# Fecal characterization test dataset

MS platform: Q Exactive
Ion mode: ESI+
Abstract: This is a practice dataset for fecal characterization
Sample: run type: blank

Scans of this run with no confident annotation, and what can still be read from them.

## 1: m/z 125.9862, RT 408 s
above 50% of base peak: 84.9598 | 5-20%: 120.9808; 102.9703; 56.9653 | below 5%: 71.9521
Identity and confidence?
Probably not a sample metabolite as such: calcium adduct ion, CaC3H4NO2+. Estimated probability 0.65.

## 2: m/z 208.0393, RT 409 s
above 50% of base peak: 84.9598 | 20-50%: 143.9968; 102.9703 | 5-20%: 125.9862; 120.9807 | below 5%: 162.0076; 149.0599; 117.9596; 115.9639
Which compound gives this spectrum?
Probably not a sample metabolite as such: calcium adduct ion, CaC7H10N3O2+. Estimated probability 0.80.

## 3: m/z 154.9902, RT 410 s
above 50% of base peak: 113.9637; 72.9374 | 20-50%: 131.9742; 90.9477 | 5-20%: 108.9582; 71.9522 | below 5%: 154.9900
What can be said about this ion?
Likely inorganic or metal-containing ion. Estimated probability 0.80.

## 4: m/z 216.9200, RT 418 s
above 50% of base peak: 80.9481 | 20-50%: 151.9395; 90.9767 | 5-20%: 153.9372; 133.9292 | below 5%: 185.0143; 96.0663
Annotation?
Likely inorganic or metal-containing ion. Estimated probability 0.80.

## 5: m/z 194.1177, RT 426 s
above 50% of base peak: 194.1177 [precursor]; 135.0442 [C8H7O2+ (loss of C3H9N)] | 20-50%: 71.9522 | 5-20%: 130.9890; 129.9789; 112.9784; 112.9668; 111.9685; 58.0657 [C3H8N+] | below 5%: 107.0491 [C7H7O+ (loss of C4H9NO)]
What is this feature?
C11H16NO2+; most likely C11H16NO2 as [M]+. No structure assigned. Estimated probability 0.81.
Ranked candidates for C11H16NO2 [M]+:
(4-carboxyphenyl)methyl-trimethylazanium, C[N+](C)(C)Cc1ccc(C(=O)O)cc1 (0.48)
(3-carboxyphenyl)methyl-trimethylazanium, C[N+](C)(C)Cc1cccc(C(=O)O)c1 (0.03)
something else (0.49)

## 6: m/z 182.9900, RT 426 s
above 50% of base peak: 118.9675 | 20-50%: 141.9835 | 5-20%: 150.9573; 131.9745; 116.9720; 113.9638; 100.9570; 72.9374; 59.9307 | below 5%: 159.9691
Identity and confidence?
Likely inorganic or metal-containing ion. Estimated probability 0.80.

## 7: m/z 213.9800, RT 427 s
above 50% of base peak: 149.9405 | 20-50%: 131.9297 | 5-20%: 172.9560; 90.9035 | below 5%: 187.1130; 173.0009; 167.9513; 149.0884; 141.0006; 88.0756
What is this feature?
Likely inorganic or metal-containing ion. Estimated probability 0.80.

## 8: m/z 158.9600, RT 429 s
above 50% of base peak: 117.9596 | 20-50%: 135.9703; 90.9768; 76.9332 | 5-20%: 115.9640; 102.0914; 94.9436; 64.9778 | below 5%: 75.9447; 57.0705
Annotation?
Likely inorganic or metal-containing ion. Estimated probability 0.80.

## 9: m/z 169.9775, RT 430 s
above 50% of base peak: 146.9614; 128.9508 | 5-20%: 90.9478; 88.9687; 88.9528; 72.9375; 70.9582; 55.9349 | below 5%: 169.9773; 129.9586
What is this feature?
Likely inorganic or metal-containing ion. Estimated probability 0.80.

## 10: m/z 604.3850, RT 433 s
above 50% of base peak: 177.1275 [C12H17O+ (*Cc1cc(C)c(O)c(C(C)(C)C)c1)] | 20-50%: 263.1643 [C16H23O3+ (*CCOC(=O)CCc1cc(C)c(O)c(C(C)(C)C)c1)]; 207.1017 [C12H15O3+]; 87.0442 [C4H7O2+] | 5-20%: 219.1382 [C14H19O2+ (*C(=O)CCc1cc(C)c(O)c(C(C)(C)C)c1)]; 163.0757 [C10H11O2+]; 121.0645 [C8H9O+] | below 5%: 264.1665; 178.1303
Annotation?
[M+NH4]+ of C34H50O8, probably Cc1cc(CCC(=O)OCCOCCOCCOC(=O)CCc2cc(C)c(O)c(C(C)(C)C)c2)cc(C(C)(C)C)c1O. Class: Benzene and substituted derivatives. Estimated probability 0.85.
Ranked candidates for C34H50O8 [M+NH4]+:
Cc1cc(CCC(=O)OCCOCCOCCOC(=O)CCc2cc(C)c(O)c(C(C)(C)C)c2)cc(C(C)(C)C)c1O (0.85)
something else (0.15)

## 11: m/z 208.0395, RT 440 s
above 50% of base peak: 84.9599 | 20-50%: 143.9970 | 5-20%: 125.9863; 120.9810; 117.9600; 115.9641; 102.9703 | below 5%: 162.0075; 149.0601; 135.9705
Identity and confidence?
Probably not a sample metabolite as such: calcium adduct ion, CaC7H10N3O2+. Estimated probability 0.80.

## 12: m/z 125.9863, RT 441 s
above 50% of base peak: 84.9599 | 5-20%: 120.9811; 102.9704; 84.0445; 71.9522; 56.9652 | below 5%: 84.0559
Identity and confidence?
Probably not a sample metabolite as such: calcium adduct ion, CaC3H4NO2+. Estimated probability 0.65.

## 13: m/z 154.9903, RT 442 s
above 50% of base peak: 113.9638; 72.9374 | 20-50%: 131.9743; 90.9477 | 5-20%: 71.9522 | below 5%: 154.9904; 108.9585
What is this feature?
Likely inorganic or metal-containing ion. Estimated probability 0.80.

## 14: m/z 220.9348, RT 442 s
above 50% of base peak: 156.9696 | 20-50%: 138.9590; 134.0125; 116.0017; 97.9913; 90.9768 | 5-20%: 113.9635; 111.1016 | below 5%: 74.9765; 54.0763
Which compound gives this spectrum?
Likely inorganic or metal-containing ion. Estimated probability 0.80.

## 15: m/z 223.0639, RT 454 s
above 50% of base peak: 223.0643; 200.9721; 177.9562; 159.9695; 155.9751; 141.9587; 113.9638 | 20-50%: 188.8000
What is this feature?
Likely inorganic or metal-containing ion. Estimated probability 0.80.

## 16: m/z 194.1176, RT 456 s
above 50% of base peak: 194.1176 [precursor]; 135.0441 [C8H7O2+ (loss of C3H9N)] | 5-20%: 130.9890; 112.9784; 112.9668; 111.9685; 71.9522; 58.0656 [C3H8N+] | below 5%: 148.9769; 129.9791
Best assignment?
C11H16NO2+; most likely C11H16NO2 as [M]+. No structure assigned. Estimated probability 0.81.
Ranked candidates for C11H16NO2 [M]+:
(4-carboxyphenyl)methyl-trimethylazanium, C[N+](C)(C)Cc1ccc(C(=O)O)cc1 (0.48)
(3-carboxyphenyl)methyl-trimethylazanium, C[N+](C)(C)Cc1cccc(C(=O)O)c1 (0.03)
something else (0.49)

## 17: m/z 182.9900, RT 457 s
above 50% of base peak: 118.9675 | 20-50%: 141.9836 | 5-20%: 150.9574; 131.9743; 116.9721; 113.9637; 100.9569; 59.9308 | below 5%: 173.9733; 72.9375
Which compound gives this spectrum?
Likely inorganic or metal-containing ion. Estimated probability 0.80.

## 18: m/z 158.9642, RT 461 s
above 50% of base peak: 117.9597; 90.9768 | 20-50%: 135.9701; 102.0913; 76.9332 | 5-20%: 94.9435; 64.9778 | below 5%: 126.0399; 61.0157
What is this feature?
Likely inorganic or metal-containing ion. Estimated probability 0.80.

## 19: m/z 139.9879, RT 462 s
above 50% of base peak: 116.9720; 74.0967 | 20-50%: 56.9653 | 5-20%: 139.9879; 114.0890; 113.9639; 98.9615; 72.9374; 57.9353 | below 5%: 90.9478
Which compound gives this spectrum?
Likely inorganic or metal-containing ion. Estimated probability 0.80.

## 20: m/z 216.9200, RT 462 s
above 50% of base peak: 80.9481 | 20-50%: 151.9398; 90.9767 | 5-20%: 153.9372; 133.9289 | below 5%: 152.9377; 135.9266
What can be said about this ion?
Likely inorganic or metal-containing ion. Estimated probability 0.80.

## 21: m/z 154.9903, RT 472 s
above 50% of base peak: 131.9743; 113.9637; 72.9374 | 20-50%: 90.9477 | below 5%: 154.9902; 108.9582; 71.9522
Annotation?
Likely inorganic or metal-containing ion. Estimated probability 0.80.

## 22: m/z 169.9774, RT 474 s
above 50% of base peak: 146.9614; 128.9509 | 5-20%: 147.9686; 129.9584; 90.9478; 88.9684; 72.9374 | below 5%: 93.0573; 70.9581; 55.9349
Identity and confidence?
Likely inorganic or metal-containing ion. Estimated probability 0.80.

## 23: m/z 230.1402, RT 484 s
above 50% of base peak: 230.1404 [precursor] | 5-20%: 189.1124 [C10H13N4+ (loss of C2H3N)]; 148.0869 [C8H10N3+ (loss of C4H6N2)]; 74.9668; 58.0656 [C3H8N+]
What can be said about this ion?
Tentative composition C12H16N5+. The call may need more than this one scan. Estimated probability 0.67.

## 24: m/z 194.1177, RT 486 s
above 50% of base peak: 194.1177 [precursor]; 135.0441 [C8H7O2+ (loss of C3H9N)] | 5-20%: 112.9667; 111.9684; 71.9522; 58.0656 [C3H8N+] | below 5%: 148.9771; 136.0475; 129.9793; 107.0493 [C7H7O+ (loss of C4H9NO)]
What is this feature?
C11H16NO2+; most likely C11H16NO2 as [M]+. No structure assigned. Estimated probability 0.74.
Ranked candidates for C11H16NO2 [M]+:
(4-carboxyphenyl)methyl-trimethylazanium, C[N+](C)(C)Cc1ccc(C(=O)O)cc1 (0.47)
something else (0.53)

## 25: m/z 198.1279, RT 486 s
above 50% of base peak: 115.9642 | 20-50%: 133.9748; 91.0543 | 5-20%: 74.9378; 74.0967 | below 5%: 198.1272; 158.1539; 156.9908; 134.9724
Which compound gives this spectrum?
The ion is C14H16N+. Much of the strong signal is not assigned to this ion.

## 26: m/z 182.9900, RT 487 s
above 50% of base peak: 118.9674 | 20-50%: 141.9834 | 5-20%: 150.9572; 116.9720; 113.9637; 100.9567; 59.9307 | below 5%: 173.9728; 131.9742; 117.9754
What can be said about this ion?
Likely inorganic or metal-containing ion. Estimated probability 0.80.

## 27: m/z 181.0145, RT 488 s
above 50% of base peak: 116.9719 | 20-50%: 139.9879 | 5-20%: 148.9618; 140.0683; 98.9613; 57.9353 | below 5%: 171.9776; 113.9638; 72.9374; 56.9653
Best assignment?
Likely inorganic or metal-containing ion. Estimated probability 0.80.

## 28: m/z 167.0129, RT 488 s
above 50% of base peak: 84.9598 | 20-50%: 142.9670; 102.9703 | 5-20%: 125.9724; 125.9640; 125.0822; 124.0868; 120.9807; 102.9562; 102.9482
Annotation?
Likely inorganic or metal-containing ion. Estimated probability 0.80.

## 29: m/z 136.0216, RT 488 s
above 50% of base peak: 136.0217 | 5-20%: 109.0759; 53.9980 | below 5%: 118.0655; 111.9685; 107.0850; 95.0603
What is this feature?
No confident match or formula.

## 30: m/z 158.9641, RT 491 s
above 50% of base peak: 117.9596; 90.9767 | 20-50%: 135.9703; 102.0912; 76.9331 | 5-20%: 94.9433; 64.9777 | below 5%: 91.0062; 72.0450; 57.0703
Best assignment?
Likely inorganic or metal-containing ion. Estimated probability 0.80.

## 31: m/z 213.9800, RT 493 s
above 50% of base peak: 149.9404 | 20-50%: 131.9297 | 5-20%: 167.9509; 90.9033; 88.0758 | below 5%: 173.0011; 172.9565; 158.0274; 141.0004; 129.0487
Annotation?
Likely inorganic or metal-containing ion. Estimated probability 0.80.

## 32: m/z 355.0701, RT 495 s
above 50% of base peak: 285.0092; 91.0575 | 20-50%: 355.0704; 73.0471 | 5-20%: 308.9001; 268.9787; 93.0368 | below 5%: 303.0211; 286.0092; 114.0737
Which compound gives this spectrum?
Likely siloxane background ion. Estimated probability 0.95.

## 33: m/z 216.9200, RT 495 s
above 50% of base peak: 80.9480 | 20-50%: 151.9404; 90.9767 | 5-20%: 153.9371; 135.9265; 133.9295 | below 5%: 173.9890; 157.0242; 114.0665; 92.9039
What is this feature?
Likely inorganic or metal-containing ion. Estimated probability 0.80.

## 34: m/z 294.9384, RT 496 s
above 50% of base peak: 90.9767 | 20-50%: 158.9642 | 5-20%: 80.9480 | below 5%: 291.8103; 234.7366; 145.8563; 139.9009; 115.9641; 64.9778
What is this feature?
Likely inorganic or metal-containing ion. Estimated probability 0.80.
